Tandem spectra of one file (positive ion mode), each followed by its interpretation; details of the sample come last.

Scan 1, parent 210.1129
    (210.1128 54) precursor
    (194.0456 19)
    (193.0869 5) C11H13O3+ loss of NH3
    (192.1020 8) C11H14NO2+ loss of H2O
    (175.0965 4)
    (151.0392 6) C8H7O3+ loss of C3H9N
    (141.0378 9)
    (140.0345 100) C6H6NO3+ loss of C5H10
    (115.0579 4)
    (107.0492 6) C7H7O+
    (91.8909 4)
    (89.0597 10)
    (87.0441 12) C4H7O2+
    (82.8941 4)
    (71.0859 4) C5H11+
    (64.0162 4)
    (62.0604 5) C2H8NO+
    (59.0496 5) C3H7O+
ID: Likely formula C11H15NO3 ([M+H]+, ion C11H16NO3+). It comes off at 1.3 min.
Possible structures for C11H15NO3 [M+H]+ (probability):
  CC(C)CCOC(=O)c1cccnc1O (in silico), p=0.15
  CCC(C)COC(=O)c1cccnc1O (in silico), p=0.03
  other, p=0.82

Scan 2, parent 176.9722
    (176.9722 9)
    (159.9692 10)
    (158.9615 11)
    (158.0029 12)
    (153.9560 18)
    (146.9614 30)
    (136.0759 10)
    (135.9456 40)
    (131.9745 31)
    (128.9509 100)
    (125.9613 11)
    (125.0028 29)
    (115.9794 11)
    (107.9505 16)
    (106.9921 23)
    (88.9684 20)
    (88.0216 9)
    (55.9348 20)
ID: Likely inorganic or metal-containing ion. It comes off at 1.3 min.

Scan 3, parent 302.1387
    (302.1385 100) precursor
    (285.1234 15)
    (267.1129 2)
    (261.0920 1)
    (225.1016 3)
    (213.1391 2)
    (203.0902 6)
    (202.0865 41) C12H12NO2+
    (199.1809 3)
    (161.8119 2)
    (114.0664 1)
    (105.0699 15) C8H9+
    (101.0598 15) C5H9O2+
    (91.8928 1)
    (86.0965 7) C5H12N+
    (84.0808 2) C5H10N+
    (83.0492 2) C5H7O+
    (55.0547 10) C4H7+
ID: Best ion formula, uncertain: C17H20NO4+. It comes off at 1.3 min.

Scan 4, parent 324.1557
    (306.1457 11) C15H20N3O4+ loss of H2O
    (281.1786 9)
    (280.1755 23)
    (236.0918 15) C12H14NO4+ loss of C3H8N2O
    (166.0864 100) C9H12NO2+
    (159.0765 36) C6H11N2O3+
    (136.0762 8) C8H10NO+
    (131.0818 74) C5H11N2O2+
    (120.0809 83) C8H10N+
    (116.0708 11) C5H10NO2+
    (113.0710 29) C5H9N2O+
    (96.0443 7) C5H6NO+
    (87.0441 17) C4H7O2+
    (86.0601 56) C4H8NO+
    (74.0602 35) C3H8NO+
    (72.0810 7) C4H10N+
    (70.0654 11) C4H8N+
    (69.0451 13) C3H5N2+
ID: [M+H]+ of C15H21N3O5; a weak lead is Gly-Thr-Phe, CC(O)C(NC(=O)CN)C(=O)NC(Cc1ccccc1)C(=O)O or something close to it. It comes off at 1.3 min.
Possible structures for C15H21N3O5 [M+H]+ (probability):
  Gly-Thr-Phe, CC(O)C(NC(=O)CN)C(=O)NC(Cc1ccccc1)C(=O)O, p=0.60
  Thr-Gly-Phe, CC(O)C(N)C(=O)NCC(=O)NC(Cc1ccccc1)C(=O)O, p=0.05
  other, p=0.35

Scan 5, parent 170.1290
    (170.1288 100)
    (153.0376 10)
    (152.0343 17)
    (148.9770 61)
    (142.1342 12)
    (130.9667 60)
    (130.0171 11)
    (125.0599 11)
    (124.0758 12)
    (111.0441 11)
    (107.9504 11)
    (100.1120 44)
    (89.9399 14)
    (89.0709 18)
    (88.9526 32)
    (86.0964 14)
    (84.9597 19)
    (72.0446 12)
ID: Best ion formula, uncertain: C8H16N3O+. This spectrum alone may not be enough to confirm it. Much of the strong signal is not assigned to this ion. It comes off at 1.3 min.

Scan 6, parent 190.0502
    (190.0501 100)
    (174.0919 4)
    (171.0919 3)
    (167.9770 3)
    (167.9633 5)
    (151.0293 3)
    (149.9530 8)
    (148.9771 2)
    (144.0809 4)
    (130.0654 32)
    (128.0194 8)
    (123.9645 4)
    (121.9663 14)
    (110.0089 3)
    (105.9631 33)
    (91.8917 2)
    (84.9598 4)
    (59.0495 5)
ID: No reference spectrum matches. Formula: undetermined. By mass alone: 130.0654 C9H8N+. Possible markers: 130.0654 (indole methylene). It comes off at 1.3 min.

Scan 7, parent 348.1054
    (348.1051 100) precursor
    (310.6664 3)
    (305.8840 3)
    (288.0841 21) C13H15NNaO5+ loss of C2H4O2
    (285.3030 3)
    (270.0732 4) C13H13NNaO4+ loss of C2H6O3
    (258.0734 18) C12H13NNaO4+ loss of C3H6O3
    (228.0628 7) C11H11NNaO3+
    (91.8906 4)
    (87.0997 6)
    (86.0964 13) C5H12N+
    (51.9838 2)
ID: Likely formula C15H19NO7 ([M+Na]+, ion C15H19NNaO7+). It comes off at 1.4 min.

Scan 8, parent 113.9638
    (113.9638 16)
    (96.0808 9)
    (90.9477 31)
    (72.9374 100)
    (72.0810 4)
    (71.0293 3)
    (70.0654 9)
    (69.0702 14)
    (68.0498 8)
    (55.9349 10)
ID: Reads as iron adduct ion (FeC2H4NO+). It comes off at 1.4 min.

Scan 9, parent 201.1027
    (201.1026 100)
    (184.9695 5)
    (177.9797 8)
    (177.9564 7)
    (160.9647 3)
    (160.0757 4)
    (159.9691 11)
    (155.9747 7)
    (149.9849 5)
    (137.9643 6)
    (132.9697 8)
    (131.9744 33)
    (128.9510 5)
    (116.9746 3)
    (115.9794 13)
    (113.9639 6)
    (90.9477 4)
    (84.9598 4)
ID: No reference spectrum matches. Formula: undetermined. It comes off at 1.4 min.

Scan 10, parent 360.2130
    (307.1651 3)
    (247.1290 9) C10H19N2O5+
    (227.1753 13) C12H23N2O2+
    (200.1843 5)
    (199.1807 44) C11H23N2O+
    (129.1024 11) C6H13N2O+
    (87.0998 5)
    (86.0965 100) C5H12N+
    (84.0808 4) C5H10N+
ID: Likely formula C16H29N3O6 ([M+H]+, ion C16H30N3O6+). It comes off at 1.4 min.
Possible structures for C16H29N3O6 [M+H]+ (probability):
  Ile-Ile-Asp, CCC(C)C(N)C(=O)NC(C(=O)NC(CC(=O)O)C(=O)O)C(C)CC, p=0.11
  Ile-Leu-Asp, CCC(C)C(N)C(=O)NC(CC(C)C)C(=O)NC(CC(=O)O)C(=O)O, p=0.09
  Leu-Ile-Asp, CCC(C)C(NC(=O)C(N)CC(C)C)C(=O)NC(CC(=O)O)C(=O)O, p=0.08
  Leu-Leu-Asp, CC(C)CC(N)C(=O)NC(CC(C)C)C(=O)NC(CC(=O)O)C(=O)O, p=0.06
  other, p=0.66

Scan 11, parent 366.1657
    (366.1664 22) precursor
    (320.1598 15) C16H22N3O4+ loss of CH2O2
    (303.1343 10) C16H19N2O4+ loss of CH5NO2
    (258.1121 4)
    (253.1184 4)
    (249.1598 6) C14H21N2O2+
    (230.0814 4)
    (229.0966 6) C13H13N2O2+
    (188.0708 4)
    (170.0448 11) C7H8NO4+
    (143.0537 6)
    (142.0501 100) C6H8NO3+
    (136.0758 19) C8H10NO+
    (114.0551 35) C5H8NO2+
    (90.9766 10)
    (86.0965 17) C5H12N+
    (84.0809 4) C5H10N+
    (84.0445 9) C4H6NO+
ID: Likely formula C17H23N3O6 ([M+H]+, ion C17H24N3O6+). A better scan would help confirm this. It comes off at 1.4 min.

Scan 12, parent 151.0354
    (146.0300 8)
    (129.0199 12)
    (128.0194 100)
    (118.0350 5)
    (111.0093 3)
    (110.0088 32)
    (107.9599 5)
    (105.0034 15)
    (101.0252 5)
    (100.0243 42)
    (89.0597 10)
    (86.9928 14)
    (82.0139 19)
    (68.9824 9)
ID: Reads as magnesium adduct ion (MgC5H7N2O2+). It comes off at 1.4 min.

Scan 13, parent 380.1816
    (281.1130 11) C13H17N2O5+ loss of C5H9NO
    (276.0883 4)
    (267.3025 4)
    (247.1445 12) C14H19N2O2+
    (234.7313 4)
    (219.1491 34) C13H19N2O+
    (197.9672 4)
    (193.9137 4)
    (123.0282 4)
    (121.0845 5)
    (120.0809 100) C8H10N+
    (96.9254 4)
    (96.0609 4)
    (90.8640 4)
    (80.9988 4)
    (72.0810 49) C4H10N+
    (70.0655 4)
    (62.0907 3)
ID: [M+H]+ of C18H25N3O6; a weak lead is Val-Phe-Asp, CC(C)C(N)C(=O)NC(Cc1ccccc1)C(=O)NC(CC(=O)O)C(=O)O or something close to it. Class: Polypeptides. It comes off at 1.5 min.
Possible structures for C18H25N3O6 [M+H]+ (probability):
  Val-Phe-Asp, CC(C)C(N)C(=O)NC(Cc1ccccc1)C(=O)NC(CC(=O)O)C(=O)O, p=0.61
  other, p=0.39

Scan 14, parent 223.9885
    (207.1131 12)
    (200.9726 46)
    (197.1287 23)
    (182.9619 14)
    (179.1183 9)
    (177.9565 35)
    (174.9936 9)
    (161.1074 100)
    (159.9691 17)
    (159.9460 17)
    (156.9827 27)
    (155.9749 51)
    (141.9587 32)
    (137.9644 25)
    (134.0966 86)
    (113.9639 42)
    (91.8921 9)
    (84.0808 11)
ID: Likely inorganic or metal-containing ion. A better scan would help confirm this. It comes off at 1.5 min.

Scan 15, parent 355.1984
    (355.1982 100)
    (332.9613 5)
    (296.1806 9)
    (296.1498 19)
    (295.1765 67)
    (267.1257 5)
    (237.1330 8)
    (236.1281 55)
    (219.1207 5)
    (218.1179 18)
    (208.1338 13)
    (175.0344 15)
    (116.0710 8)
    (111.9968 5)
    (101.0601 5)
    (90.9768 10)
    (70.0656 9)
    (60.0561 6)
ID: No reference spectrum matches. Formula: undetermined. Precursor loses C2H4O2 to 295.1765. By mass alone: 116.0710 C5H10NO2+, 101.0601 C5H9O2+, 70.0656 C4H8N+. It comes off at 1.5 min.

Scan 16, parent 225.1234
    (225.1225 34) precursor
    (207.1129 8) C11H15N2O2+ loss of H2O
    (197.1287 32) C10H17N2O2+ loss of CO
    (184.9700 11)
    (179.1180 8) C10H15N2O+ loss of CH2O2
    (163.0502 18) C8H7N2O2+ loss of C3H10O
    (162.1109 11)
    (161.1073 100) C10H13N2+ loss of CH2O2 + H2O
    (143.9969 8)
    (134.0966 99) C9H12N+ loss of C2H5NO3
    (130.0864 9) C6H12NO2+ loss of C5H5NO
    (126.0551 8) C6H8NO2+ loss of C5H9NO
    (125.1077 10) C7H13N2+
    (113.9639 25)
    (107.0856 10) C8H11+
    (100.1120 30) C6H14N+
    (90.9766 40)
    (84.0808 18) C5H10N+
ID: Likely formula C11H16N2O3 ([M+H]+, ion C11H17N2O3+). Class: Carboxylic acids and derivatives. It comes off at 1.5 min.
Possible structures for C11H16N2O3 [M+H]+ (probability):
  2-amino-6-(2-formylpyrrol-1-yl)hexanoic acid, NC(CCCCn1cccc1C=O)C(=O)O, p=0.30
  O=CNC(CCCCn1cccc1)C(=O)O (in silico), p=0.04
  other, p=0.66

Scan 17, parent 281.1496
    (281.1493 100) precursor
    (263.1389 5) C14H19N2O3+ loss of H2O
    (248.7504 4)
    (241.0799 4)
    (239.0230 7)
    (216.9501 7)
    (195.1132 28) C10H15N2O2+ loss of C4H6O2
    (193.8873 5)
    (130.0863 6) C6H12NO2+
    (101.0598 4) C5H9O2+
    (87.0441 14) C4H7O2+
    (84.0808 4) C5H10N+
    (76.9758 3)
    (73.0202 4)
    (72.0811 6) C4H10N+
    (69.9055 3)
    (57.0534 3)
    (50.9722 3)
ID: Best ion formula, uncertain: C14H21N2O4+. It comes off at 1.5 min.

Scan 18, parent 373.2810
    (373.2801 16) precursor
    (261.1446 4)
    (242.1867 10) C12H24N3O2+
    (227.1758 6) C12H23N2O2+
    (199.1808 13) C11H23N2O+
    (197.1654 11) C11H21N2O+
    (175.0345 3)
    (148.0609 3)
    (130.1059 5)
    (129.1024 100) C6H13N2O+
    (101.1076 4)
    (90.9767 5)
    (86.0965 47) C5H12N+
    (84.0809 49) C5H10N+
ID: Likely formula C18H36N4O4 ([M+H]+, ion C18H37N4O4+). Class: Polypeptides. It comes off at 1.5 min.
Possible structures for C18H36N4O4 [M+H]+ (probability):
  Lys-Leu-Leu, CC(C)CC(NC(=O)C(CC(C)C)NC(=O)C(N)CCCCN)C(=O)O, p=0.08
  Lys-Leu-Ile, CCC(C)C(NC(=O)C(CC(C)C)NC(=O)C(N)CCCCN)C(=O)O, p=0.04
  Lys-Ile-Leu, CCC(C)C(NC(=O)C(N)CCCCN)C(=O)NC(CC(C)C)C(=O)O, p=0.04
  Lys-Ile-Ile, CCC(C)C(NC(=O)C(NC(=O)C(N)CCCCN)C(C)CC)C(=O)O, p=0.04
  other, p=0.80

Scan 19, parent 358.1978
    (317.7191 6)
    (305.9400 5)
    (288.7526 5)
    (243.1331 6) C11H19N2O4+
    (216.1426 8)
    (215.1390 41) C10H19N2O3+
    (197.1290 14) C10H17N2O2+
    (143.1185 6) C7H15N2O+
    (129.0661 10) C5H9N2O2+
    (117.0742 5)
    (116.0708 100) C5H10NO2+
    (102.0551 9) C4H8NO2+
    (91.0165 5)
    (86.0966 35) C5H12N+
    (84.0444 8) C4H6NO+
    (78.0032 5)
    (72.0811 13) C4H10N+
    (70.0654 14) C4H8N+
ID: [M+H]+ of C16H27N3O6; a weak lead is Glu-Ile-Pro, CCC(C)C(NC(=O)C(N)CCC(=O)O)C(=O)N1CCCC1C(=O)O or something close to it. Class: Carboxylic acids and derivatives. It comes off at 1.6 min.
Possible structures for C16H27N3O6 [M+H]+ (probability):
  Glu-Ile-Pro, CCC(C)C(NC(=O)C(N)CCC(=O)O)C(=O)N1CCCC1C(=O)O, p=0.24
  Glu-Leu-Pro, CC(C)CC(NC(=O)C(N)CCC(=O)O)C(=O)N1CCCC1C(=O)O, p=0.11
  other, p=0.65

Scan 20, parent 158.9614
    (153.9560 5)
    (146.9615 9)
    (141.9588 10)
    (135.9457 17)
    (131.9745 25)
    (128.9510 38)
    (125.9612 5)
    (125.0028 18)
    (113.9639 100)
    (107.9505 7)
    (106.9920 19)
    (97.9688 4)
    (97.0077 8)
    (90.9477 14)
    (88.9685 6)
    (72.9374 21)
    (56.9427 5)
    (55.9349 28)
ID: Likely inorganic or metal-containing ion. It comes off at 1.6 min.

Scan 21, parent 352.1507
    (315.7355 10)
    (289.8120 8)
    (244.9611 8)
    (187.0717 35) C7H11N2O4+
    (167.0901 12)
    (166.0864 83) C9H12NO2+
    (159.0765 99) C6H11N2O3+
    (144.1021 62) C7H14NO2+
    (141.0661 85) C6H9N2O2+
    (124.0395 33) C6H6NO2+
    (120.0810 100) C8H10N+
    (102.0550 27) C4H8NO2+
    (96.0444 15) C5H6NO+
    (84.0809 13) C5H10N+
    (84.0445 22) C4H6NO+
    (74.9099 8)
    (70.0654 7) C4H8N+
    (69.0701 7) C5H9+
ID: [M+H]+ of C16H21N3O6; a weak lead is Gly-Glu-Phe, NCC(=O)NC(CCC(=O)O)C(=O)NC(Cc1ccccc1)C(=O)O or something close to it. Class: Carboxylic acids and derivatives. It comes off at 1.6 min.
Possible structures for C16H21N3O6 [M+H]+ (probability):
  Gly-Glu-Phe, NCC(=O)NC(CCC(=O)O)C(=O)NC(Cc1ccccc1)C(=O)O, p=0.66
  Glu-Gly-Phe, NC(CCC(=O)O)C(=O)NCC(=O)NC(Cc1ccccc1)C(=O)O, p=0.04
  other, p=0.30

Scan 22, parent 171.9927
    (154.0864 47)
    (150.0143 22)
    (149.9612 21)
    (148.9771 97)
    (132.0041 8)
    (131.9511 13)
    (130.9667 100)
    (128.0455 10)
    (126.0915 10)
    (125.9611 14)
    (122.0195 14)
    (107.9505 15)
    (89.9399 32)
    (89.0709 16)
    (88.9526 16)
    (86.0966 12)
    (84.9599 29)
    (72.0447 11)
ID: Likely inorganic or metal-containing ion. A better scan would help confirm this. It comes off at 1.6 min.

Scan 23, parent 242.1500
    (242.1498 100) precursor
    (226.1065 3)
    (224.1397 3) C11H18N3O2+ loss of H2O
    (211.1272 5)
    (210.1239 54) C10H16N3O2+ loss of CH4O
    (208.0970 5)
    (194.0819 4)
    (190.1072 3)
    (176.0708 4)
    (174.9930 3)
    (164.1180 7) C9H14N3+ loss of C2H6O3
    (157.8033 3)
    (130.0865 6) C6H12NO2+
    (121.0650 11) C8H9O+
    (100.1119 5) C6H14N+
    (86.0964 4) C5H12N+
    (83.0604 3) C4H7N2+
    (70.0655 10) C4H8N+
ID: Best ion formula, uncertain: C11H20N3O3+. It comes off at 1.6 min.
Possible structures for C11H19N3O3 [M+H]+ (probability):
  COCCN1C(=O)N(C)C(=O)C12CCNCC2, p=0.14
  other, p=0.86

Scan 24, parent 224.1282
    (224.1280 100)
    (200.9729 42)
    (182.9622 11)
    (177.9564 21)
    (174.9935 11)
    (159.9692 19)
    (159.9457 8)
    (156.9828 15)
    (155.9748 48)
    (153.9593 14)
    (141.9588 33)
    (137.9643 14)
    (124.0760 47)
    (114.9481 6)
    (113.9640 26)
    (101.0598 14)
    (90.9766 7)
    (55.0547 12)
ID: Ion formula C12H18NO3+; adduct and structure open. A better scan would help confirm this. Much of the strong signal is not assigned to this ion. It comes off at 1.6 min.

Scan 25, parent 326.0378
    (326.0374 100) precursor
    (309.0306 11)
    (308.0269 72) C11H10N5O2S2+ loss of H2O
    (295.0197 11) C10H9N5O2S2+•
    (280.0321 5) C10H10N5OS2+ loss of CH2O2
    (279.9956 7) C9H6N5O2S2+ loss of C2H6O
    (279.0240 13) C10H9N5OS2+•
    (262.0377 3)
    (261.0315 43) C10H7N5O2S+•
    (260.0234 30) C10H6N5O2S+ loss of CH6OS
    (246.0445 18) C10H8N5OS+ loss of CH4O2S
    (239.1492 4)
    (233.0368 48) C9H7N5OS+•
    (232.0285 16) C9H6N5OS+ loss of C2H6O2S
    (220.1192 13)
    (107.0493 3) C7H7O+
    (89.0596 5)
    (70.0655 3) C4H8N+
ID: Likely Urothion, CSc1c(C(O)CO)sc2nc3nc(N)[nH]c(=O)c3nc12 (C11H11N5O3S2, [M+H]+). Class: Pteridines and derivatives. It comes off at 1.6 min.
Possible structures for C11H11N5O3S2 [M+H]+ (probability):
  Urothion, CSc1c(C(O)CO)sc2nc3nc(N)[nH]c(=O)c3nc12, p=0.76
  other, p=0.24

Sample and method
Source: Homo sapiens
MS platform: Q Exactive
Preparation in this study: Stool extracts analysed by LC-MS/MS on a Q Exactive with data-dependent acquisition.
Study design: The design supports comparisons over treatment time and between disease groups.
Run details: time: week 6; clinical group: inflammatory bowel disease; material: feces
Study: Untargeted Metabolomics Samples UCSD
Tags: untargeted metabolomics, LCMS
Repository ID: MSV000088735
